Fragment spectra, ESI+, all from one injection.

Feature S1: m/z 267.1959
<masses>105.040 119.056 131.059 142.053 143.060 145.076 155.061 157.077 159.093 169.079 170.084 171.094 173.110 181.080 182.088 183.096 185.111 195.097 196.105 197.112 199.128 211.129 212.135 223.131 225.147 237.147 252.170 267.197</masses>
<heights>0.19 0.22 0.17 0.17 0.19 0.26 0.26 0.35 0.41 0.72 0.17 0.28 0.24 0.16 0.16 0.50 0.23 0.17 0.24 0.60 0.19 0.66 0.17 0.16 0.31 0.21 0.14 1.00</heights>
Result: No confident formula. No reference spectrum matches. Elutes at 338 s.

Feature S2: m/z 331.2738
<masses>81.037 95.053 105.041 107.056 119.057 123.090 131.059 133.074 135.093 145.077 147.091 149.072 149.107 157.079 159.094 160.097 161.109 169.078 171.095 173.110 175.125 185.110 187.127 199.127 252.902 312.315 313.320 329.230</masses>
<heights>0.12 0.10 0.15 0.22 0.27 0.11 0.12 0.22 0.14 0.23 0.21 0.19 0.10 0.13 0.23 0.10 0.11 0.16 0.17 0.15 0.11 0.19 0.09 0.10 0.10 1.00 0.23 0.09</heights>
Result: Low-mass fragments fit 149.107 C9H13N2+. No confident formula. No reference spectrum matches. Elutes at 346 s.

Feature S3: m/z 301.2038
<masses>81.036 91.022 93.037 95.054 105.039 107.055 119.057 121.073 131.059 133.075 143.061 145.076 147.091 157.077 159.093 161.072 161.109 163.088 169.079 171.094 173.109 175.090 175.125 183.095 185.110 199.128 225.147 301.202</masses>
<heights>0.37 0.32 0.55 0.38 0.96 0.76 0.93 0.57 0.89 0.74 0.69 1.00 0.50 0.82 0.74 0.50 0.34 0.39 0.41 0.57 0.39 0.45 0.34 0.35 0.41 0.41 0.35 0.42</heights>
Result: Low-mass fragments fit 143.061 C9H7N2+. No confident formula. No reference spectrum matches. Elutes at 313 s.

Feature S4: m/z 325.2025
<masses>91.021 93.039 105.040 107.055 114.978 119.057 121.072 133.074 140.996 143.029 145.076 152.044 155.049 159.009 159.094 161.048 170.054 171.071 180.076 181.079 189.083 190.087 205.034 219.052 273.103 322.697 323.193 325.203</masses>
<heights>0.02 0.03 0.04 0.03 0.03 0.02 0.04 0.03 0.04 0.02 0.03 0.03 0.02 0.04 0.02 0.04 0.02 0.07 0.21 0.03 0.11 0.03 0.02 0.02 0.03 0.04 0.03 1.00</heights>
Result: No confident formula. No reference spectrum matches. Elutes at 334 s.

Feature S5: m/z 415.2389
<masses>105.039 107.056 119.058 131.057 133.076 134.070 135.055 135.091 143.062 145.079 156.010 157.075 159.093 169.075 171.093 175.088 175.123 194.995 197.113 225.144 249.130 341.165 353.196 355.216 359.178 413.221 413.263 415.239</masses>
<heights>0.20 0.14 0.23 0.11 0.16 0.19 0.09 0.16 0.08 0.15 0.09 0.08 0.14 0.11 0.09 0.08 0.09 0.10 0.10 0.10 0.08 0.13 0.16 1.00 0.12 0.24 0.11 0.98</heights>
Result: Best ion formula, uncertain: C27H31N2O2+. Elutes at 348 s.

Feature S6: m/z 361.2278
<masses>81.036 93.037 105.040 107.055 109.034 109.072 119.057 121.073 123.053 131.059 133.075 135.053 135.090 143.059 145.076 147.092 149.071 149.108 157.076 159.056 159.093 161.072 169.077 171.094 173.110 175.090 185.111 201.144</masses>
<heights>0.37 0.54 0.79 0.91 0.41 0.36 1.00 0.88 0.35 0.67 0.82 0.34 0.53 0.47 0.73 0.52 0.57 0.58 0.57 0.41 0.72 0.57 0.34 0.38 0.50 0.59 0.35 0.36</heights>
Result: No confident formula. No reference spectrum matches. Elutes at 349 s.

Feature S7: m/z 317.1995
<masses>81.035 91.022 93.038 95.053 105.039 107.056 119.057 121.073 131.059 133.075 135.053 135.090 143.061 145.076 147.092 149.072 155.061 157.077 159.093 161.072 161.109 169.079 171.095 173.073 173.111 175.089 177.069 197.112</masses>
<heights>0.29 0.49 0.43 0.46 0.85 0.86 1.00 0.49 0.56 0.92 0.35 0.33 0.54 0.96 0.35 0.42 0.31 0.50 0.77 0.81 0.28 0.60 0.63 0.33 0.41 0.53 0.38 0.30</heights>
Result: Low-mass fragments fit 155.061 C10H7N2+, 143.061 C9H7N2+. No confident formula. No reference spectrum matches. Elutes at 328 s.

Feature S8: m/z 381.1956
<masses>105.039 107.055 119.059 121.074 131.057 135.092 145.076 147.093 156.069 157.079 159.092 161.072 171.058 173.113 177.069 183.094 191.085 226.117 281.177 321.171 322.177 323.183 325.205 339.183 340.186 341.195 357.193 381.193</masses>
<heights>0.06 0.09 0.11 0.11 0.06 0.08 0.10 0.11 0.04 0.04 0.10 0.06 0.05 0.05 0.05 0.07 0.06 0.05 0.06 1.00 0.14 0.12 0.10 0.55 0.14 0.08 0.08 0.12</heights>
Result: No confident formula. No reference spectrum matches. Elutes at 325 s.

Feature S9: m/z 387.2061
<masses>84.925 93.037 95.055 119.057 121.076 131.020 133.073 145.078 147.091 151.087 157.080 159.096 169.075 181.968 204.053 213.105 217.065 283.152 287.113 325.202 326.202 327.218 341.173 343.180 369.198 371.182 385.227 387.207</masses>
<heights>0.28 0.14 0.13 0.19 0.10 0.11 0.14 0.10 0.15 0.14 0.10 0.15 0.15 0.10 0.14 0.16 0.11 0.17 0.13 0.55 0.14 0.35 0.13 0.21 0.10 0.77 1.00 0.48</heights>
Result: Low-mass fragments fit 151.087 C8H11N2O+. No confident formula. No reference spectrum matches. Elutes at 325 s.

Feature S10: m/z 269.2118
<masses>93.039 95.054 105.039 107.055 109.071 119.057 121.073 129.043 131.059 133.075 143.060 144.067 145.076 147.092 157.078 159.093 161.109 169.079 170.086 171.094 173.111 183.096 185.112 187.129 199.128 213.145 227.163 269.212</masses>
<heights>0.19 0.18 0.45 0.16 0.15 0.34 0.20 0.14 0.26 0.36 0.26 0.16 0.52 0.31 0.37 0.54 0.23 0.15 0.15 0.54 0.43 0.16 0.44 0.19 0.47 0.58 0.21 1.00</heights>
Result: Mass differences fit C3H6 to 227.163. No confident formula. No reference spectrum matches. Elutes at 320 s.

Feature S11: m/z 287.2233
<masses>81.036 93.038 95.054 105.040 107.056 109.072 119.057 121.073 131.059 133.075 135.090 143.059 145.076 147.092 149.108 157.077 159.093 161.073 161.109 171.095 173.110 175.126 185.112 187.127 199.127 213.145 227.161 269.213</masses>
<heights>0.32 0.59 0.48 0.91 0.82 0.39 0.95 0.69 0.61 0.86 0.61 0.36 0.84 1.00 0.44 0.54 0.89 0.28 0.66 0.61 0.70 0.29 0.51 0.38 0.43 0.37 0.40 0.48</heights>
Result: Mass differences fit H2O to 269.213. No confident formula. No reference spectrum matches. Elutes at 350 s.

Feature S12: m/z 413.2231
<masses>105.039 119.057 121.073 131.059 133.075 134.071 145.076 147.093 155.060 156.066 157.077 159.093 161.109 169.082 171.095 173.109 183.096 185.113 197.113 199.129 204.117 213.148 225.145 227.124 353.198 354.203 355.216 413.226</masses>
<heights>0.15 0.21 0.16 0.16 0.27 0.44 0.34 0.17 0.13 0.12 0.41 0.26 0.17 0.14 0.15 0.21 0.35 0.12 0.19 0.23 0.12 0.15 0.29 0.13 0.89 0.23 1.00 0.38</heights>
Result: No confident formula. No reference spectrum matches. Elutes at 346 s.

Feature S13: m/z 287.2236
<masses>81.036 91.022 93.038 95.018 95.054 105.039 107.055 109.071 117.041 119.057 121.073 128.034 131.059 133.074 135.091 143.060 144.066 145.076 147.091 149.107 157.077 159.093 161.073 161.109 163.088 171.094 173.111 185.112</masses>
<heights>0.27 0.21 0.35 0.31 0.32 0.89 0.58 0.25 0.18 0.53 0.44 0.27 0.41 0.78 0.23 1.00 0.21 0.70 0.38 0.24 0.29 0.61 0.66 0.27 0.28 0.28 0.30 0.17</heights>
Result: Low-mass fragments fit 149.107 C9H13N2+, 143.060 C9H7N2+. No confident formula. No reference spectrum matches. Elutes at 328 s.

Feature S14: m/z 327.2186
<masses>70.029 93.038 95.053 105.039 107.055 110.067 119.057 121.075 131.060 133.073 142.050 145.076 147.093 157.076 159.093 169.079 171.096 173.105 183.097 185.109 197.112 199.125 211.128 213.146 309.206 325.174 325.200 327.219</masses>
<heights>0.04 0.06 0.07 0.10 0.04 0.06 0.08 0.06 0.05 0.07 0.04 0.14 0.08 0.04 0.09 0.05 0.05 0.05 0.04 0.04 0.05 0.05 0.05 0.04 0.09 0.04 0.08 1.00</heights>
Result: Mass differences fit H2O to 309.206. Low-mass fragments fit 131.060 C8H7N2+. No confident formula. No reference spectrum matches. Elutes at 320 s.

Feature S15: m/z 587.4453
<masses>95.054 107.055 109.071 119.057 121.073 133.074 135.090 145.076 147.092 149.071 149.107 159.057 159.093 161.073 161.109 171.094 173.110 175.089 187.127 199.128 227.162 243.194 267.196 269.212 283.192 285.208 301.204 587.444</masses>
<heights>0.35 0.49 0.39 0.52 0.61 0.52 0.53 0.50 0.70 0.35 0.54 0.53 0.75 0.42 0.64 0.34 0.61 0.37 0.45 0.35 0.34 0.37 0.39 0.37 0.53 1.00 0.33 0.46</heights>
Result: Low-mass fragments fit 149.107 C9H13N2+. No confident formula. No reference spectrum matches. Elutes at 336 s.

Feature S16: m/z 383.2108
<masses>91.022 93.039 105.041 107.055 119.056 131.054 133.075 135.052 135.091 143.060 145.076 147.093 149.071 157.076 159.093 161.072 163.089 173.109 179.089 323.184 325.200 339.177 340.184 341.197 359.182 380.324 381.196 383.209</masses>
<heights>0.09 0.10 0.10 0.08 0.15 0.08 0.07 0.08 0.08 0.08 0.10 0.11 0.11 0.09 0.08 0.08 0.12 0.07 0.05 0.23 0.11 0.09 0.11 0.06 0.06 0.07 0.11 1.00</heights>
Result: Low-mass fragments fit 135.091 C8H11N2+. No confident formula. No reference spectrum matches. Elutes at 350 s.

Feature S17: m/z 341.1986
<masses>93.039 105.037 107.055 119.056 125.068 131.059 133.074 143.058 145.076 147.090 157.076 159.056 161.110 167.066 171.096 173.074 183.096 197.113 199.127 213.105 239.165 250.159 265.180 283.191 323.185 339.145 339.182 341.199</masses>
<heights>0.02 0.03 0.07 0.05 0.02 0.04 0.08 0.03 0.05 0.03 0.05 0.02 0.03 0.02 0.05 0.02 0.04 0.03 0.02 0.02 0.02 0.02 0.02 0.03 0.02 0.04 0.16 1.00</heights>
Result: No confident formula. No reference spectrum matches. Elutes at 312 s.

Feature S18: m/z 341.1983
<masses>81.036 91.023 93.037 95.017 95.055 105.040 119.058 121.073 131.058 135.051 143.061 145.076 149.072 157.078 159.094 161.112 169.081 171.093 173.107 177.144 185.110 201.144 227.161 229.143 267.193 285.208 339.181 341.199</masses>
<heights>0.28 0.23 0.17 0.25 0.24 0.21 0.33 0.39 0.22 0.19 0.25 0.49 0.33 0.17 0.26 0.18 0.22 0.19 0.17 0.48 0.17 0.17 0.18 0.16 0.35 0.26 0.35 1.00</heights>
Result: Low-mass fragments fit 173.107 C11H13N2+, 143.061 C9H7N2+. No confident formula. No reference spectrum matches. Elutes at 347 s.

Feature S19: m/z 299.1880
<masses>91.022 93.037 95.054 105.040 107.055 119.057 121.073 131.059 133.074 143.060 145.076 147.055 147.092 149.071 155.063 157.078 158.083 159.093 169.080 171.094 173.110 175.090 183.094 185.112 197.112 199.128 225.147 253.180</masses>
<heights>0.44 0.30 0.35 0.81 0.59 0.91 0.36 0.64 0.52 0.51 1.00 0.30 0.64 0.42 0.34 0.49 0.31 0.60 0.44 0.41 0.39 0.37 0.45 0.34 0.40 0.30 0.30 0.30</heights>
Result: Low-mass fragments fit 143.060 C9H7N2+. No confident formula. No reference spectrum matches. Elutes at 327 s.

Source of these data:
Species: Lobophytum sp.
Mass spectrometer: maXis
This injection: material: soft coral extract
Dataset: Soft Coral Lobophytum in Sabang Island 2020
